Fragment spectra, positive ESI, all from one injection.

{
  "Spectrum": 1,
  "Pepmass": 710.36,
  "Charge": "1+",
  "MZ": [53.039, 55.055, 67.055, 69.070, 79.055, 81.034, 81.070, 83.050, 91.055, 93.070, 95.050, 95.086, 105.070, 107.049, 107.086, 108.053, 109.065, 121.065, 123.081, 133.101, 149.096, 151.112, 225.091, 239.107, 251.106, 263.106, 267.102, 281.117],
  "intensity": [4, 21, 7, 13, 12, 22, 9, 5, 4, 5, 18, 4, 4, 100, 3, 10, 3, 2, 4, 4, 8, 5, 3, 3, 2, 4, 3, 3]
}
By mass alone: 151.112 C10H15O+, 149.096 C10H13O+, 107.049 C7H7O+, 95.050 C6H7O+, 93.070 C7H9+, 83.050 C5H7O+, 81.070 C6H9+, 81.034 C5H5O+, 79.055 C6H7+. It comes off at 7.5 min.

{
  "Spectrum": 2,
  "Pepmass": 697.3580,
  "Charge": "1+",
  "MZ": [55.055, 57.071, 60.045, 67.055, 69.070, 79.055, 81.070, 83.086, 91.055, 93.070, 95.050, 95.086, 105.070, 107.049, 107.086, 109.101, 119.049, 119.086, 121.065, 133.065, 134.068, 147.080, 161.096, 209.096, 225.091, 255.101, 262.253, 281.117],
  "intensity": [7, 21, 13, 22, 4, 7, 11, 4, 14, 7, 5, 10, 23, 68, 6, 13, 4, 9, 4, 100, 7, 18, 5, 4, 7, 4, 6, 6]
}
By mass alone: 147.080 C10H11O+, 119.086 C9H11+, 109.101 C8H13+, 107.086 C8H11+, 107.049 C7H7O+, 105.070 C8H9+, 95.086 C7H11+, 93.070 C7H9+, 91.055 C7H7+, 81.070 C6H9+. It comes off at 7.8 min.

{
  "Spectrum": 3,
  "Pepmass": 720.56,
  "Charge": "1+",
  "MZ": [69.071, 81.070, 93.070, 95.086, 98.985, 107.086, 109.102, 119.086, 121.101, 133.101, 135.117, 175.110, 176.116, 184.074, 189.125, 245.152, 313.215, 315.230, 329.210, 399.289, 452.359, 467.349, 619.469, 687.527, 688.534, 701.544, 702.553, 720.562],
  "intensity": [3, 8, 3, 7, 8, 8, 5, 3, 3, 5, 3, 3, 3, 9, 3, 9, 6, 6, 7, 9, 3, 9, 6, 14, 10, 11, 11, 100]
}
By mass alone: 119.086 C9H11+, 109.102 C8H13+, 107.086 C8H11+, 93.070 C7H9+, 81.070 C6H9+. It comes off at 8.1 min.

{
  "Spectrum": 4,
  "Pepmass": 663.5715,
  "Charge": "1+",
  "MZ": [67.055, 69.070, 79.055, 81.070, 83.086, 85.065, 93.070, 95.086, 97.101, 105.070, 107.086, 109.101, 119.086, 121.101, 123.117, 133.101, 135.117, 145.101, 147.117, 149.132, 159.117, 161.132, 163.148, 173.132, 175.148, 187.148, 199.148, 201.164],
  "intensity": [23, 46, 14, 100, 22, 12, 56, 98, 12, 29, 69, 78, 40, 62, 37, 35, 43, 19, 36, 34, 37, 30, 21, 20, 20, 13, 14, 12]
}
By mass alone: 163.148 C12H19+, 159.117 C12H15+, 149.132 C11H17+, 147.117 C11H15+, 145.101 C11H13+, 123.117 C9H15+, 119.086 C9H11+, 109.101 C8H13+, 107.086 C8H11+, 105.070 C8H9+, 97.101 C7H13+, 95.086 C7H11+, 93.070 C7H9+, 85.065 C5H9O+, 83.086 C6H11+, 81.070 C6H9+, 79.055 C6H7+. It comes off at 8.9 min.

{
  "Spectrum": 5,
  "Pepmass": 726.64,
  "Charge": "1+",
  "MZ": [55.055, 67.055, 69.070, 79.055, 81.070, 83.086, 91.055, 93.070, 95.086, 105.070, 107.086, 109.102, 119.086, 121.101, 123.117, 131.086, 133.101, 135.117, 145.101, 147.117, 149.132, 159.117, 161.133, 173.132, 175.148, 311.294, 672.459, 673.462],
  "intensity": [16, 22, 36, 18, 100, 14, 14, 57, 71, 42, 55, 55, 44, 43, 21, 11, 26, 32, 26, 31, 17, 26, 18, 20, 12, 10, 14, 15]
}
By mass alone: 161.133 C12H17+, 159.117 C12H15+, 149.132 C11H17+, 147.117 C11H15+, 145.101 C11H13+, 131.086 C10H11+, 123.117 C9H15+, 119.086 C9H11+, 109.102 C8H13+, 107.086 C8H11+, 105.070 C8H9+, 95.086 C7H11+, 93.070 C7H9+, 91.055 C7H7+, 83.086 C6H11+, 81.070 C6H9+. It comes off at 8.9 min.

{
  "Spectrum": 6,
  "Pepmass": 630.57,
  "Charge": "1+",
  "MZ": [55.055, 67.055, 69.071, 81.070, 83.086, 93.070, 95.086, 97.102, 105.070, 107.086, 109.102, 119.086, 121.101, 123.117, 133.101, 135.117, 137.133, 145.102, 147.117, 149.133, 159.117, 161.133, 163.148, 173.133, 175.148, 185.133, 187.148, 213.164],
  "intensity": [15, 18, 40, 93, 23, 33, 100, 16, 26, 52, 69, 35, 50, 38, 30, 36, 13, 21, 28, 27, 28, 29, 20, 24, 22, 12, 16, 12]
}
By mass alone: 173.133 C13H17+, 163.148 C12H19+, 161.133 C12H17+, 159.117 C12H15+, 149.133 C11H17+, 147.117 C11H15+, 145.102 C11H13+, 137.133 C10H17+, 123.117 C9H15+, 119.086 C9H11+, 109.102 C8H13+, 107.086 C8H11+, 105.070 C8H9+, 97.102 C7H13+, 95.086 C7H11+, 93.070 C7H9+, 83.086 C6H11+. It comes off at 8.9 min.

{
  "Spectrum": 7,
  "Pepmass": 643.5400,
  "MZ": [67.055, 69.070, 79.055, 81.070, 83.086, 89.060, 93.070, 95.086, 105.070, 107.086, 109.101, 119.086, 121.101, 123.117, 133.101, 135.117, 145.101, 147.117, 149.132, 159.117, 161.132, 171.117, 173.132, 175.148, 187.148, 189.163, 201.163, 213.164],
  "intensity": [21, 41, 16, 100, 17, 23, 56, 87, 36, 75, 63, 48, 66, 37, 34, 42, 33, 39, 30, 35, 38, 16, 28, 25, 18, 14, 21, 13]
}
By mass alone: 173.132 C13H17+, 171.117 C13H15+, 161.132 C12H17+, 159.117 C12H15+, 149.132 C11H17+, 147.117 C11H15+, 145.101 C11H13+, 123.117 C9H15+, 119.086 C9H11+, 109.101 C8H13+, 107.086 C8H11+, 105.070 C8H9+, 95.086 C7H11+, 93.070 C7H9+, 89.060 C4H9O2+, 83.086 C6H11+, 81.070 C6H9+, 79.055 C6H7+. Often a marker: 89.060 (polyethylene glycol unit); isomers are possible. It comes off at 9.0 min.

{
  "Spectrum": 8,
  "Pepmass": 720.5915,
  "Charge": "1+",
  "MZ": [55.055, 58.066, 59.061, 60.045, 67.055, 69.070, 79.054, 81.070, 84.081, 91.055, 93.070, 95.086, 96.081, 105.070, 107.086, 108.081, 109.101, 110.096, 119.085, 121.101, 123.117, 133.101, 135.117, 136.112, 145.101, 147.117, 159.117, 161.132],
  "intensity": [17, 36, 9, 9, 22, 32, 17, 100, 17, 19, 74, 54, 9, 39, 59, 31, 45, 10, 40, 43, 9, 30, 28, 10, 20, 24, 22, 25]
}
By mass alone: 159.117 C12H15+, 147.117 C11H15+, 145.101 C11H13+, 136.112 C9H14N+, 119.085 C9H11+, 110.096 C7H12N+, 109.101 C8H13+, 108.081 C7H10N+, 107.086 C8H11+, 105.070 C8H9+, 96.081 C6H10N+, 95.086 C7H11+, 93.070 C7H9+, 91.055 C7H7+, 84.081 C5H10N+, 81.070 C6H9+, 79.054 C6H7+, 69.070 C5H9+. Often a marker: 91.055 (benzyl or tropylium), 84.081 (lysine or pipecolate immonium); isomers are possible. It comes off at 9.7 min.

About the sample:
Organism or sample type: Euphorbiaceae
Acquired on: Q-Exactive Plus
Preparation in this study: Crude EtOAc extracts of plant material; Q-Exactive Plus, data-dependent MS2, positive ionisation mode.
Material: plant crude extract
Method: Q-Exactive Plus, ddMS2, positive mode
Setting: New Caledonia
Extract: ethyl acetate
Data set: New Caledonian Euphorbiaceae part1
Repository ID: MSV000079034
